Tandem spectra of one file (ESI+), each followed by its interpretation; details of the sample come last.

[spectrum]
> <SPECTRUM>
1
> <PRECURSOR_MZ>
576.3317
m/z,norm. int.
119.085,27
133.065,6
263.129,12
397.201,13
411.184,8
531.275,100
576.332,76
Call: Losses from the precursor: C2H7N to 531.275. Fragments with one fitting formula: 119.085 C9H11+. Formula: undetermined. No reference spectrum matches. RT = 2.8 min

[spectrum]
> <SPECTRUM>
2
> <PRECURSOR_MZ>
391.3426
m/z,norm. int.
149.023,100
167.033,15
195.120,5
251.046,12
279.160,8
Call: Tentative composition C22H47O5+. Another ion of the same compound would help confirm this. RT = 2.6 min

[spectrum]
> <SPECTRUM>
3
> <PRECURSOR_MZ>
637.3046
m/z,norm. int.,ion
337.024,9,
393.087,10,C15H23O8P2+
469.117,7,C21H27O8P2+
525.181,29,C25H35O8P2+
581.242,74,C29H43O8P2+
637.305,100,precursor
Call: Tentative composition C33H51O8P2+. Another ion of the same compound would help confirm this. RT = 2.7 min

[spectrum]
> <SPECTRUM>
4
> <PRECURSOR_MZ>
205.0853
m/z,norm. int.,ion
121.028,10,C7H5O2+
149.023,100,C8H5O3+
170.093,7,
Call: [M+H-H2O]+ of C12H14O4; probably Monobutyl phthalate, CCCCOC(=O)c1ccccc1C(=O)O or a near isomer. RT = 2.9 min.
Candidates for C12H14O4 [M+H-H2O]+, with the chance of each: Monobutyl phthalate, CCCCOC(=O)c1ccccc1C(=O)O 0.40; other 0.60

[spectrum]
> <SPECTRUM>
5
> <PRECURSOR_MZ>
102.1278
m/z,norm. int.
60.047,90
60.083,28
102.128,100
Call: Tentative composition C6H16N+. RT = 2.9 min

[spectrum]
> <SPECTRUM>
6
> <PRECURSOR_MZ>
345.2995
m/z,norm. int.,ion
57.072,4,
95.087,4,
253.251,19,C17H33O+
271.262,8,C17H35O2+
285.165,6,
327.290,100,C20H39O3+
328.079,10,
345.301,35,precursor
Call: Tentatively the lipid MG 17:0 (C20H40O4, [M+H]+). RT = 3.1 min

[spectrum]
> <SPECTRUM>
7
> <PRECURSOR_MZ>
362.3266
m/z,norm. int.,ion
253.253,25,C17H33O+
271.263,6,C17H35O2+
327.291,100,C20H39O3+
345.301,59,C20H41O4+
362.326,17,precursor
Call: Probably MG 17:0, C20H40O4, as [M+NH4]+. RT = 3.2 min

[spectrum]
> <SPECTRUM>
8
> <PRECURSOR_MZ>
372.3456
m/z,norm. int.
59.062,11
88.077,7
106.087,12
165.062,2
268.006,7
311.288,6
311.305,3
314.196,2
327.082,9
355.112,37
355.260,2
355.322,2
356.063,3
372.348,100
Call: Tentative composition C22H46NO3+. A better scan would help confirm this. RT = 3.1 min

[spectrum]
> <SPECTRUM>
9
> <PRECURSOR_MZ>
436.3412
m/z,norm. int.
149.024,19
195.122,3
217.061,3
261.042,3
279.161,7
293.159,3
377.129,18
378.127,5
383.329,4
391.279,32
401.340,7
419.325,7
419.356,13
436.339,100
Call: Ion formula C26H46NO4+; adduct and structure open. A better scan would help confirm this. RT = 3.1 min

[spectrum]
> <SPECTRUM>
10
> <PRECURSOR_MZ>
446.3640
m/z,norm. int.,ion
191.173,9,
257.240,8,
281.238,4,
345.212,97,
365.318,13,C27H41+
383.302,5,
383.330,61,C27H43O+
405.170,6,
405.241,15,
411.327,100,C28H43O2+
429.245,7,
429.302,6,
429.330,19,
446.363,78,precursor
Call: Tentative composition C28H48NO3+. A better scan would help confirm this. RT = 2.4 min.
Candidates for C28H44O3 [M+NH4]+, with the chance of each: CC1CCC2(C(=O)O)CCC3C(=CCC4C3(C)CCC3C(C)(C)C(O)CCC34C)C2C1 0.15; CC1CCCC2(C(=O)O)CCC3C(=CCC4C3(C)CCC3C(C)(C)C(O)CCC34C)C12 0.06; other 0.79

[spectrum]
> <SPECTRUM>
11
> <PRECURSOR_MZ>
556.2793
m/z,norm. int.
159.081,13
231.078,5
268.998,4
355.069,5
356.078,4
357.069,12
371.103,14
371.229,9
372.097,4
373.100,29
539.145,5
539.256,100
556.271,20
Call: Candidate ion formulas, none certain: C31H40F2N3O2S+ (74% of fragment height). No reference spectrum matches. RT = 3.0 min

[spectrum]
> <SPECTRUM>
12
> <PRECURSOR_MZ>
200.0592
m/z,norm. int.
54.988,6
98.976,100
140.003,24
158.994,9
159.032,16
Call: Likely calcium adduct ion: CaC7H14NO3+. RT = 3.1 min

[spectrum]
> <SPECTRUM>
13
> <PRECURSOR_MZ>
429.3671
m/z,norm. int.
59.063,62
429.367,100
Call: Tentative composition C24H49N2O4+. Another ion of the same compound would help confirm this. RT = 3.4 min

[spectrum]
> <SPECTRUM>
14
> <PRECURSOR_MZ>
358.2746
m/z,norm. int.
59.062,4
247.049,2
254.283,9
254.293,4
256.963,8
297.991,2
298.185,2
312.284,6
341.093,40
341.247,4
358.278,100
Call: Tentative composition C20H40NO2S+. RT = 2.3 min

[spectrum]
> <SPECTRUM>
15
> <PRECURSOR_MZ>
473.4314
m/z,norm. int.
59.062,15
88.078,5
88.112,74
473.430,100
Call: Fragments with one fitting formula: 88.112 C5H14N+. Candidate ion formulas, none certain: C27H57N2O4+ (48% of fragment height). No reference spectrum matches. RT = 3.0 min

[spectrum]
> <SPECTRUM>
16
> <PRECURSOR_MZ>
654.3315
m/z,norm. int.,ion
525.180,8,C25H35O8P2+
581.242,34,C29H43O8P2+
637.305,100,C33H51O8P2+
654.331,25,precursor
Call: [M+NH4]+ of C33H50O8P2; best candidate, uncertain: CC(C)(C)c1ccc(OP2(=O)OCC3(CO2)COP(=O)(Oc2ccc(C(C)(C)C)cc2C(C)(C)C)OC3)c(C(C)(C)C)c1. RT = 2.9 min.
Candidates for C33H50O8P2 [M+NH4]+, with the chance of each: CC(C)(C)c1ccc(OP2(=O)OCC3(CO2)COP(=O)(Oc2ccc(C(C)(C)C)cc2C(C)(C)C)OC3)c(C(C)(C)C)c1 0.63; other 0.37

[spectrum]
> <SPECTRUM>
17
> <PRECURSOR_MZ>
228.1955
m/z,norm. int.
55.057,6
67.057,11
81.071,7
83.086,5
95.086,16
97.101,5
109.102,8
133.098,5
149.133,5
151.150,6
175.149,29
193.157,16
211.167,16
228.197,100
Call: Ion formula C13H26NO2+; adduct and structure open. RT = 3.3 min

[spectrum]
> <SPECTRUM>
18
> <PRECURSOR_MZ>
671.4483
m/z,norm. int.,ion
301.140,12,C16H22NaO4+
393.296,100,C22H42NaO4+
671.451,22,precursor
Call: Tentative composition C38H64NaO8+. RT = 3.4 min

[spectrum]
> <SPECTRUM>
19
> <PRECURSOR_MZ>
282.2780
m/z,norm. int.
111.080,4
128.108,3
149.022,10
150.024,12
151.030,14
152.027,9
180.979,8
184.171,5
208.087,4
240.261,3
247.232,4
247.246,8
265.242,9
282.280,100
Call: Ion formula C18H36NO+; adduct and structure open. A better scan would help confirm this. RT = 2.7 min

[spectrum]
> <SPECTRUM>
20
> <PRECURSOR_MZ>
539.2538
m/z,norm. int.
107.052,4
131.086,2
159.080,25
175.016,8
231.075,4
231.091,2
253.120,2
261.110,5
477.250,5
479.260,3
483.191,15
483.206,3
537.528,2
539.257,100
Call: Losses from the precursor: C4H8 to 483.191. Fragments with one fitting formula: 131.086 C10H11+. Formula: undetermined. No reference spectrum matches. RT = 2.9 min

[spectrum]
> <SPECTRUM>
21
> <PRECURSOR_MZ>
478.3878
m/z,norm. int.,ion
88.113,75,C5H14N+
149.029,4,
167.996,13,
329.264,3,
443.334,4,
460.223,8,
461.162,8,
461.284,17,
478.389,100,precursor
Call: Ion formula C29H52NO4+; adduct and structure open. A better scan would help confirm this. RT = 3.2 min

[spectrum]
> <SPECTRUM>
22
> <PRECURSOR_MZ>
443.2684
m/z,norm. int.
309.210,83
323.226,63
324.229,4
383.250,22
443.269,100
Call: Candidate ion formulas, none certain: C21H39N4O4S+ (94% of fragment height). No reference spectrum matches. RT = 3.2 min

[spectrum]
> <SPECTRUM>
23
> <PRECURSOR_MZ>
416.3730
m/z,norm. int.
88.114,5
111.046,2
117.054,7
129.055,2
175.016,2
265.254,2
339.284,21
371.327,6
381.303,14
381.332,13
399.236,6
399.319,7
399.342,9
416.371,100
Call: Tentative composition C24H50NO4+. RT = 3.4 min

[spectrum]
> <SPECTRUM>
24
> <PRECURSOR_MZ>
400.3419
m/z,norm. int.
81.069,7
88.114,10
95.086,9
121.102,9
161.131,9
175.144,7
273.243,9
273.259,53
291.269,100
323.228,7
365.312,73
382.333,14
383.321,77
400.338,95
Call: Fragments with one fitting formula: 121.102 C9H13+, 95.086 C7H11+. Formula: undetermined. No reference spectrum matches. RT = 3.2 min

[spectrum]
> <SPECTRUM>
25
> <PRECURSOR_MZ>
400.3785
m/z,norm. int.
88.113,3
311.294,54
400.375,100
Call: Candidate ion formulas, none certain: C24H50NO3+ (78% of fragment height). If right, neutral C24H49NO3, [M+H]+. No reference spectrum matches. RT = 2.4 min

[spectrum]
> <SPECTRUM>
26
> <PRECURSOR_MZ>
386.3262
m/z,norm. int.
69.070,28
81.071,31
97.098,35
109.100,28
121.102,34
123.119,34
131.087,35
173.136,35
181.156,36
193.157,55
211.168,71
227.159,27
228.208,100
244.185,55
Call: Ion formula C22H44NO4+; adduct and structure open. RT = 3.3 min

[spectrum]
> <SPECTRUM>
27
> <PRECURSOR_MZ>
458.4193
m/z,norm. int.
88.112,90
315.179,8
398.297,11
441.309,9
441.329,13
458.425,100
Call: Fragments with one fitting formula: 88.112 C5H14N+. Candidate ion formulas, none certain: C27H56NO4+ (34% of fragment height). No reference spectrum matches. RT = 3.4 min

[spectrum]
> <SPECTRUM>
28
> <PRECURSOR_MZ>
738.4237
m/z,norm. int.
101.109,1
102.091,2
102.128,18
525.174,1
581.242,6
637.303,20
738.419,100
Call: Fragments with one fitting formula: 102.128 C6H16N+. Candidate ion formulas, none certain: C35H64NO15+ (77% of fragment height). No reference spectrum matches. RT = 2.6 min

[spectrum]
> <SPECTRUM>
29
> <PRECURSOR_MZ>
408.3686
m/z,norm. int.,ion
89.060,13,
133.087,14,
149.024,5,
177.111,5,
195.122,100,C8H19O5+
251.046,5,
391.341,79,C22H47O5+
408.368,67,precursor
Call: Tentatively 2-[2-[2-(2-tetradecoxyethoxy)ethoxy]ethoxy]ethanol, CCCCCCCCCCCCCCOCCOCCOCCOCCO or a related isomer (C22H46O5, [M+NH4]+). RT = 2.6 min.
Candidates for C22H46O5 [M+NH4]+, with the chance of each: 2-[2-[2-(2-tetradecoxyethoxy)ethoxy]ethoxy]ethanol, CCCCCCCCCCCCCCOCCOCCOCCOCCO 0.51; other 0.49

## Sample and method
Organism: Homo sapiens
Medium: delipidated serum DMEM
Time: 24 h
Treatment: oleic acid 200 uM
Material: cultured hepatoma cells
Method: positive mode QTOF lipidomics
Strain: HuH-7 Lok
Genotype: PPP1R3B knockdown (shRNA 2640)
Project: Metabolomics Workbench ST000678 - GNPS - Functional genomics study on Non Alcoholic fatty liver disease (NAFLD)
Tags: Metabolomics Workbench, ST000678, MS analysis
